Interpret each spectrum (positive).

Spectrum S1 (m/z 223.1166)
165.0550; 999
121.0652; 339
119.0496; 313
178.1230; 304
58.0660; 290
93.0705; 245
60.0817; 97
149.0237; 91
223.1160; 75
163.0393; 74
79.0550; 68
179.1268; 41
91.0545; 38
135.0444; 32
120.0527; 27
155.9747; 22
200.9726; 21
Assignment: Best ion formula, uncertain: C12H16NO3+. The selected precursor is its M+1 isotope peak. (p = 0.54). Elutes at 90 s.

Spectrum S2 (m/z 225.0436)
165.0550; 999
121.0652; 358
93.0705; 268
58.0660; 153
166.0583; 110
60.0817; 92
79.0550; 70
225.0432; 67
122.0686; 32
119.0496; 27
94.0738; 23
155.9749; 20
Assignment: By mass alone: 121.0652 C8H9O+, 93.0705 C7H9+, 79.0550 C6H7+. Elutes at 90 s.

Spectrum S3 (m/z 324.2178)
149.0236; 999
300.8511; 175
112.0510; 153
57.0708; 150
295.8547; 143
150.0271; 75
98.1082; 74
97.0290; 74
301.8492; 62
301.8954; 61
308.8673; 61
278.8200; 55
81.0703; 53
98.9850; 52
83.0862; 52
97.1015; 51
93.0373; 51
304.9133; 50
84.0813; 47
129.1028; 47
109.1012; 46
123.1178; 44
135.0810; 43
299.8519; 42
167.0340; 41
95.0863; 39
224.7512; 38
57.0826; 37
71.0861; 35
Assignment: [M+NH4]+ of C18H26O4; probably Dipentyl phthalate, CCCCCOC(=O)c1ccccc1C(=O)OCCCCC or a near isomer. Likely class: Benzene and substituted derivatives. (p = 0.83). Elutes at 91 s.
Peak formulas, by exact mass: m/z 57.0708 C4H9+; m/z 81.0703 C6H9+; m/z 83.0862 C6H11+; m/z 97.0290 C5H5O2+; m/z 97.1015 C7H13+; m/z 109.1012 C8H13+; m/z 123.1178 C9H15+; m/z 135.0810 C9H11O+; m/z 149.0236 C8H5O3+; m/z 167.0340 C8H7O4+

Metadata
Organism: Mus musculus
MS platform: Q Exactive Plus
Material: cells
Strain: Neuro-2a
Treatment: acetamiprid
Data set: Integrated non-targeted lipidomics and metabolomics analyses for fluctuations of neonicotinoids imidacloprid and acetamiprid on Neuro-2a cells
